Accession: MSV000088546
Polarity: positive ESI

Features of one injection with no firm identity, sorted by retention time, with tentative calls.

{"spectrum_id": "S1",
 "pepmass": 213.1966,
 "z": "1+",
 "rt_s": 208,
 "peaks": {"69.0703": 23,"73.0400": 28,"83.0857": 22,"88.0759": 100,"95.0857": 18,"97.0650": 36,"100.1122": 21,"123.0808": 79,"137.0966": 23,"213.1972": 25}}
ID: Ion formula probably C12H25N2O+.
Annotated peaks: 69.0703: C5H9+ | 73.0400: C2H5N2O+ | 83.0857: C6H11+ | 88.0759: C4H10NO+ | 95.0857: C7H11+ | 97.0650: C6H9O+ | 100.1122: C6H14N+ | 213.1972: C12H25N2O+ (precursor)
Ranked candidates for C12H24N2O [M+H]+: CCCCCCCCC=CCNC(N)=O (in silico) 0.17 | something else 0.83

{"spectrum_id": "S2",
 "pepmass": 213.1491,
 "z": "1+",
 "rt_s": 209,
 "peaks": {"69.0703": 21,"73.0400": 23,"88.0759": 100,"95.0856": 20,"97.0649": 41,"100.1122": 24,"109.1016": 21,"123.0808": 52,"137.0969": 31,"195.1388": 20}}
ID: Precursor loses H2O to 195.1388. By mass alone: 137.0969 C9H13O+, 123.0808 C8H11O+, 109.1016 C8H13+, 97.0649 C6H9O+, 95.0856 C7H11+, 69.0703 C5H9+. Formula: undetermined. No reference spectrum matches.

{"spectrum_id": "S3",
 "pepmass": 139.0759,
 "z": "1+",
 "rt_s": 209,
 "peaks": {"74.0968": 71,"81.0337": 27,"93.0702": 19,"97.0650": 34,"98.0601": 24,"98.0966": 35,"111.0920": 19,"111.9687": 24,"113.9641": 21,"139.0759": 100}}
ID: Precursor loses C2H2O to 97.0650, CH2O2 to 93.0702. By mass alone: 98.0601 C5H8NO+, 97.0650 C6H9O+, 93.0702 C7H9+, 81.0337 C5H5O+, 74.0968 C4H12N+. Formula: undetermined. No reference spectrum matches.

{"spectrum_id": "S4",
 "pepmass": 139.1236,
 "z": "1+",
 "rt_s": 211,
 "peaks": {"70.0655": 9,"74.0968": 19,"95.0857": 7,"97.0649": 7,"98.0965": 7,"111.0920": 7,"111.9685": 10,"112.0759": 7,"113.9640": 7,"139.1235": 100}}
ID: Ion formula probably C8H15N2+. This scan alone may not settle the call.

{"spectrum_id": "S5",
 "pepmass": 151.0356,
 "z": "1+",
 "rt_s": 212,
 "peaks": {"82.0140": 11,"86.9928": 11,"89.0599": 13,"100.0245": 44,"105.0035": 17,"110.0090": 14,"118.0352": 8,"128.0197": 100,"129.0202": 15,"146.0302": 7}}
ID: Reads as magnesium adduct ion (MgC5H7N2O2+).

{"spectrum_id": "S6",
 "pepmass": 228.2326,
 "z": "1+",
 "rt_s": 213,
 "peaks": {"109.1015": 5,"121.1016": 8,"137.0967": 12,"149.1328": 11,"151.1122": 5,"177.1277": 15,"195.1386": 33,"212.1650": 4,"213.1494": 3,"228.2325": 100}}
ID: Ion formula probably C14H30NO+. This scan alone may not settle the call.

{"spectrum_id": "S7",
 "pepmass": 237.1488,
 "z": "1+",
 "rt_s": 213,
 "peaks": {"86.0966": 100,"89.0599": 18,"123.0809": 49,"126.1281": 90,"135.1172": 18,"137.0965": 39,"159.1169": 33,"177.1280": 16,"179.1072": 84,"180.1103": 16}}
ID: Precursor loses C2H4O2 to 177.1280. By mass alone: 159.1169 C12H15+, 137.0965 C9H13O+, 135.1172 C10H15+, 126.1281 C8H16N+, 123.0809 C8H11O+, 89.0599 C4H9O2+, 86.0966 C5H12N+. Commonly read as 89.0599 (polyethylene glycol unit), 86.0966 (leucine or isoleucine immonium), though other structures fit. Formula: undetermined. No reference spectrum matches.

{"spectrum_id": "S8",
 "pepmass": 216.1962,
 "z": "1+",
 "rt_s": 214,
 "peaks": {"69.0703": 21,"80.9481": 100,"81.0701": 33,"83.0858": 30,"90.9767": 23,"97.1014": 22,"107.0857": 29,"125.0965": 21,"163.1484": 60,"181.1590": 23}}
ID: The ion is C12H26NO2+.
Annotated peaks: 69.0703: C5H9+ | 81.0701: C6H9+ | 83.0858: C6H11+ | 97.1014: C7H13+ | 107.0857: C8H11+ | 163.1484: C12H19+ loss of 2 H2O + NH3 | 181.1590: C12H21O+ loss of H2O + NH3

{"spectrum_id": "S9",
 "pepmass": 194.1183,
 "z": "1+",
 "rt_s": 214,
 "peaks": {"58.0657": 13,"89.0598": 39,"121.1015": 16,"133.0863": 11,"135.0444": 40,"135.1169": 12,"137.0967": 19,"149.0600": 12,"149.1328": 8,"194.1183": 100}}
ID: Ion C11H16NO2+, likely [M+H]+ of C11H15NO2; structure open.
Annotated peaks: 58.0657: C3H8N+ | 121.1015: C9H13+ loss of C2H3NO2 | 135.0444: C8H7O2+ loss of C3H9N | 135.1169: C10H15+ loss of CHNO2 | 137.0967: C9H13O+ loss of C2H3NO | 149.0600: C9H9O2+ loss of C2H7N | 194.1183: C11H16NO2+ (precursor)

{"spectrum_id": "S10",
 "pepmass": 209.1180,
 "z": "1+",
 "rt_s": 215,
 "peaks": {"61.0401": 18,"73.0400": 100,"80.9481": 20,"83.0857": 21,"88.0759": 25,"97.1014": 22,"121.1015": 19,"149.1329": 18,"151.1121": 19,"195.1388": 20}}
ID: Ion formula probably C12H17O3+.

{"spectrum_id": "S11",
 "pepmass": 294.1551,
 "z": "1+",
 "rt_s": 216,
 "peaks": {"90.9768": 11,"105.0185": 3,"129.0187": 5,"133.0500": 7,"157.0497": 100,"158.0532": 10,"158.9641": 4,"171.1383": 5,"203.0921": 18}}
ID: Likely Triethyl citrate, CCOC(=O)CC(O)(CC(=O)OCC)C(=O)OCC (C12H20O7, [M+NH4]+).
Annotated peaks: 129.0187: C5H5O4+ | 133.0500: C5H9O4+ | 157.0497: C7H9O4+ | 171.1383: C10H19O2+ | 203.0921: C9H15O5+ loss of C3H9NO2
Ranked candidates for C12H20O7 [M+NH4]+: Triethyl citrate, CCOC(=O)CC(O)(CC(=O)OCC)C(=O)OCC 0.88 | something else 0.12

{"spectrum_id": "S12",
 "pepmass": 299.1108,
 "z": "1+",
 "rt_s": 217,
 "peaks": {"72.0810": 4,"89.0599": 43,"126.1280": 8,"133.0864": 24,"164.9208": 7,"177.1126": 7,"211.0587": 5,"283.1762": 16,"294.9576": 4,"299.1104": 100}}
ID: [M+Na]+ of C12H20O7; best candidate, uncertain: Triethyl citrate, CCOC(=O)CC(O)(CC(=O)OCC)C(=O)OCC. This scan alone may not settle the call.
Annotated peaks: 89.0599: C4H9O2+ | 133.0864: C6H13O3+ | 177.1126: C8H17O4+ | 211.0587: C8H12NaO5+ loss of C4H8O2 | 299.1104: C12H20NaO7+ (precursor)
Ranked candidates for C12H20O7 [M+Na]+: Triethyl citrate, CCOC(=O)CC(O)(CC(=O)OCC)C(=O)OCC 0.59 | something else 0.41

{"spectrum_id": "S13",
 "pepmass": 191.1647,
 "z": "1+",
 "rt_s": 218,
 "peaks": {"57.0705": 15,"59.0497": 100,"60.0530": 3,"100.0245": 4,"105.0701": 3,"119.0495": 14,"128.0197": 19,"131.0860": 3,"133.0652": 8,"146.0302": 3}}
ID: Ion C10H23O3+, likely [M+H]+ of C10H22O3; structure open. Class: Organooxygen compounds.
Annotated peaks: 57.0705: C4H9+ | 59.0497: C3H7O+
Ranked candidates for C10H22O3 [M+H]+: 1-(1-butoxypropan-2-yloxy)propan-2-ol, CCCCOCC(C)OCC(C)O 0.27 | 2-(2-butoxypropoxy)propan-1-ol, CCCCOC(C)COC(C)CO 0.05 | 3-(3-butoxypropoxy)propan-1-ol, CCCCOCCCOCCCO (in silico) 0.03 | 1-(2-butoxypropoxy)propan-2-ol, CCCCOC(C)COCC(C)O 0.03 | something else 0.62

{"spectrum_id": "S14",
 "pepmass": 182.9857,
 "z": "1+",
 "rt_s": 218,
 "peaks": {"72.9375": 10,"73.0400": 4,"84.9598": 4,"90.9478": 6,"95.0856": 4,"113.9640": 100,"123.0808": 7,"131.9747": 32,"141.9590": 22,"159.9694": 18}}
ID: Likely inorganic or metal-containing ion.

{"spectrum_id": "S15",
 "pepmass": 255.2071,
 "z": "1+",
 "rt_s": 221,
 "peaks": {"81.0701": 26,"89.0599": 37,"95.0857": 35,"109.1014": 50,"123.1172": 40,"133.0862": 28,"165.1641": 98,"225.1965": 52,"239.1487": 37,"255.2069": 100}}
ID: Ion formula probably C14H27N2O2+.
Annotated peaks: 81.0701: C6H9+ | 95.0857: C7H11+ | 109.1014: C8H13+ | 123.1172: C9H15+ | 165.1641: C12H21+ loss of C2H6N2O2 | 225.1965: C13H25N2O+ loss of CH2O | 255.2069: C14H27N2O2+ (precursor)

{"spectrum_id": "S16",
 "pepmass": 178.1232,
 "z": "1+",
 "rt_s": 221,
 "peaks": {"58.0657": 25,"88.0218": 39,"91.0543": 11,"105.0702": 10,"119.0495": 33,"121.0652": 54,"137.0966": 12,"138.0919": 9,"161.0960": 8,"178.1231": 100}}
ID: Ion formula probably C11H16NO+.
Annotated peaks: 58.0657: C3H8N+ | 91.0543: C7H7+ loss of C4H9NO | 105.0702: C8H9+ loss of C3H7NO | 119.0495: C8H7O+ loss of C3H9N | 121.0652: C8H9O+ loss of C3H7N | 137.0966: C9H13O+ loss of C2H3N | 138.0919: C8H12NO+ loss of C3H4 | 161.0960: C11H13O+ loss of NH3 | 178.1231: C11H16NO+ (precursor)
Ranked candidates: [2-(2-Aminopropoxy)-3-methylphenyl]methanol, Cc1cccc(CO)c1OCC(C)N as [M+H-H2O]+ 0.30 | 1-(6-methyl-2,3-dihydro-1-benzofuran-2-yl)ethanamine, Cc1ccc2c(c1)OC(C(C)N)C2 as [M+H]+ 0.03 | something else 0.67

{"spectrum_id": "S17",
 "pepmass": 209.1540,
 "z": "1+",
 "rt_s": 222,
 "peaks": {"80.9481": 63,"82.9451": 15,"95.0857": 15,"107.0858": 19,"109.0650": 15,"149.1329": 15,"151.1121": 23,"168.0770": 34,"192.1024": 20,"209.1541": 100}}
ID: Precursor loses C2H4O2 to 149.1329. By mass alone: 151.1121 C10H15O+, 149.1329 C11H17+, 109.0650 C7H9O+, 107.0858 C8H11+, 95.0857 C7H11+. Formula: undetermined. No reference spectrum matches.

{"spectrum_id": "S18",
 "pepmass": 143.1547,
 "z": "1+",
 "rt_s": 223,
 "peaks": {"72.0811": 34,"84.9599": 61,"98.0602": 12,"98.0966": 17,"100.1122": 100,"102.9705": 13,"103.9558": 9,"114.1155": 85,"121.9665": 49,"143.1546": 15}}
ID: Ion C8H19N2+, likely [M+H]+ of C8H18N2; structure open.
Annotated peaks: 72.0811: C4H10N+ loss of C4H9N | 98.0966: C6H12N+ loss of C2H7N | 100.1122: C6H14N+ loss of C2H5N | 143.1546: C8H19N2+ (precursor)

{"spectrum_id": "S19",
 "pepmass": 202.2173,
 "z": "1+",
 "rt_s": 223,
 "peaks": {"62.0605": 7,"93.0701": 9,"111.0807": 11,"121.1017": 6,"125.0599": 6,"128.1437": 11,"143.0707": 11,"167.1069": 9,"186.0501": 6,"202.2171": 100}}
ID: Ion formula probably C12H28NO+. This scan alone may not settle the call.

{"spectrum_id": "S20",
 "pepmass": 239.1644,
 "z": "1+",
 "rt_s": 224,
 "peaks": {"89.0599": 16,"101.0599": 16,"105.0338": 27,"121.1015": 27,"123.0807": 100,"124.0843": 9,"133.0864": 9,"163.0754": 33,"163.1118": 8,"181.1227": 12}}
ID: Ion C14H23O3+, likely [M+H]+ of C14H22O3; structure open.
Annotated peaks: 101.0599: C5H9O2+ | 105.0338: C7H5O+ | 121.1015: C9H13+ | 123.0807: C8H11O+ | 163.1118: C11H15O+ loss of C3H8O2 | 181.1227: C11H17O2+ loss of C3H6O
Ranked candidates for C14H22O3 [M+H]+: 2-[(3S,4R)-4-methyl-2-oxo-3-(3-oxobutyl)cyclohexyl]propanal, CC(=O)CCC1C(=O)C(C(C)C=O)CCC1C 0.11 | CC(=O)CC=C=C1C(C)(C)CC(O)CC1(C)O 0.03 | something else 0.86

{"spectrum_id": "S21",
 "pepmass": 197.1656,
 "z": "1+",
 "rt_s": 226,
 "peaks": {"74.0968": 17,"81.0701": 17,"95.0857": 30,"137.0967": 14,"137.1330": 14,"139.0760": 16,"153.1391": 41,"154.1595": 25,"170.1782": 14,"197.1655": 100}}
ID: Ion formula probably C11H21N2O+.
Annotated peaks: 74.0968: C4H12N+ | 81.0701: C6H9+ | 95.0857: C7H11+ | 137.0967: C9H13O+ loss of C2H8N2 | 137.1330: C10H17+ loss of CH4N2O | 153.1391: C9H17N2+ loss of C2H4O | 154.1595: C10H20N+ loss of HNCO | 197.1655: C11H21N2O+ (precursor)
Ranked candidates for C11H20N2O [M+H]+: CC(C)=CCCC(C)=CCNC(N)=O (in silico) 0.10 | something else 0.90

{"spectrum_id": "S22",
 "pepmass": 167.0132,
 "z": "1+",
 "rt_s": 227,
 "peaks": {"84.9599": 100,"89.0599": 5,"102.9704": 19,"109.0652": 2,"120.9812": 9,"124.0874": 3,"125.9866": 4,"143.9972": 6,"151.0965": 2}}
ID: Likely inorganic or metal-containing ion.

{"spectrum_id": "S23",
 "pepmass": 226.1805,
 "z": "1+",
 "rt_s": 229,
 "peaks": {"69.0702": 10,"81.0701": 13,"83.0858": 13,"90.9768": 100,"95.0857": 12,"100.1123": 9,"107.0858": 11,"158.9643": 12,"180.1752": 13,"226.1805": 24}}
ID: Ion formula probably C13H24NO2+. Much of the strong signal is not assigned to this ion.

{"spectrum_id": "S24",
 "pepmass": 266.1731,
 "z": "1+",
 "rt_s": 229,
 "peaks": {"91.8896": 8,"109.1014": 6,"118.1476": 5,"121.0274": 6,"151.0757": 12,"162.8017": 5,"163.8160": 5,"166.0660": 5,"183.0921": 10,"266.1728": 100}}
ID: Ion formula probably C13H25NNaO3+. This ion alone may not settle the call.

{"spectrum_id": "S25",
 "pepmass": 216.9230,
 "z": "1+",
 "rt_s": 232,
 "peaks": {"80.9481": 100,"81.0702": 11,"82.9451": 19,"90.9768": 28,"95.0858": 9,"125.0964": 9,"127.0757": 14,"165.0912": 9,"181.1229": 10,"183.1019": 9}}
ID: Reads as salt cluster ion (C2O2ClF3Na3+). This scan alone may not settle the call.

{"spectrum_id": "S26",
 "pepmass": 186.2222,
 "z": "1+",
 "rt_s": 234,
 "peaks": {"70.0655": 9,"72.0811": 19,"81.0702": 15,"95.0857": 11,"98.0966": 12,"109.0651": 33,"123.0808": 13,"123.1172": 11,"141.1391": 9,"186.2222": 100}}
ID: Ion formula probably C12H28N+.

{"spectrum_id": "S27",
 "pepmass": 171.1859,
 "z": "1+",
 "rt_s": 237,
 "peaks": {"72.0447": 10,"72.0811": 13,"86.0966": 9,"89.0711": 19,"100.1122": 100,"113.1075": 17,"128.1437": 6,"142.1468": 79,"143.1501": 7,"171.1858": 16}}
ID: Ion C10H23N2+, likely [M+H]+ of C10H22N2; structure open.
Annotated peaks: 72.0811: C4H10N+ loss of C6H13N | 86.0966: C5H12N+ loss of C5H11N | 100.1122: C6H14N+ loss of C4H9N | 113.1075: C6H13N2+ loss of C4H10 | 128.1437: C8H18N+ loss of C2H5N | 171.1858: C10H23N2+ (precursor)
Ranked candidates for C10H22N2 [M+H]+: N,N,N',N'-tetraethylethene-1,2-diamine, CCN(C=CN(CC)CC)CC 0.17 | something else 0.83

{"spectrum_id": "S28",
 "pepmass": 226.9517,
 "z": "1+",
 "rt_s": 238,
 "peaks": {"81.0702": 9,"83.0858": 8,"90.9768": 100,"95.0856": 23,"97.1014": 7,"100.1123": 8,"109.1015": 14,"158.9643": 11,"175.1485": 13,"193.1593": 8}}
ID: Reads as salt cluster ion (C3HO4F3Na3+).

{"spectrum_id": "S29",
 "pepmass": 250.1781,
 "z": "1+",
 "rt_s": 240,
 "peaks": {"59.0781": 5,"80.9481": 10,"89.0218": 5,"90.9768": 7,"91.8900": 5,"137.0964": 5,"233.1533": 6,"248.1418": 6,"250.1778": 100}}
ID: Ion formula probably C13H25NNaO2+. This ion alone may not settle the call.

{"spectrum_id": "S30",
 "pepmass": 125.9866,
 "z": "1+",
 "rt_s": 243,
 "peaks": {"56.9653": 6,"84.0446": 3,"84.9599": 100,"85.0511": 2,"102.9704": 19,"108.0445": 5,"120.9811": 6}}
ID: Reads as calcium adduct ion (CaC3H4NO2+).

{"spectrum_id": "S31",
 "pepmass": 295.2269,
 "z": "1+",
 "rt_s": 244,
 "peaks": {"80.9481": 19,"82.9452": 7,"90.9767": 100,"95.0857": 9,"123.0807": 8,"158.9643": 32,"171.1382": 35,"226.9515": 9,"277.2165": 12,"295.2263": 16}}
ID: The ion is C18H31O3+. This scan alone may not settle the call. Much of the strong signal is not assigned to this ion.

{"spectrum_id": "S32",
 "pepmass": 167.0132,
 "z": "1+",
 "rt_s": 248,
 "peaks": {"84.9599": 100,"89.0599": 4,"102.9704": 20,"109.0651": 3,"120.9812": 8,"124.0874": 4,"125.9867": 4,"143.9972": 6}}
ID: Likely inorganic or metal-containing ion.

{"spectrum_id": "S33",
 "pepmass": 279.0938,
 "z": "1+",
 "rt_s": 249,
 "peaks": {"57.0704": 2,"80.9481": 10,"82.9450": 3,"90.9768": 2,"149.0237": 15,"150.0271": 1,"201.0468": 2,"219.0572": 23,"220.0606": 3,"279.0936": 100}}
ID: Ion formula probably C18H16OP+. This scan alone may not settle the call.

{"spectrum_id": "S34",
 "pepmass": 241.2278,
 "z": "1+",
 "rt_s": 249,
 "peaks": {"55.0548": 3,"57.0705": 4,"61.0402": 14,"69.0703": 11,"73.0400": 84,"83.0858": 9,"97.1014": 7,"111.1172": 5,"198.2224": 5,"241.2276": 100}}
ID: Ion C14H29N2O+, likely [M+H]+ of C14H28N2O; structure open.
Annotated peaks: 57.0705: C4H9+ | 69.0703: C5H9+ | 73.0400: C2H5N2O+ | 83.0858: C6H11+ | 97.1014: C7H13+ | 111.1172: C8H15+ | 198.2224: C13H28N+ loss of HNCO | 241.2276: C14H29N2O+ (precursor)
Ranked candidates for C14H28N2O [M+H]+: 4-undecylimidazolidin-2-one, CCCCCCCCCCCC1CNC(=O)N1 0.08 | 5,5-dipentyl-1,3-diazinan-2-one, CCCCCC1(CCCCC)CNC(=O)NC1 0.07 | 4,5,6-tri(propan-2-yl)-1,3-diazepan-2-one, CC(C)C1CNC(=O)NC(C(C)C)C1C(C)C 0.04 | CCCCCC1(CCCCC)CCNC(=O)N1 (in silico) 0.03 | something else 0.78
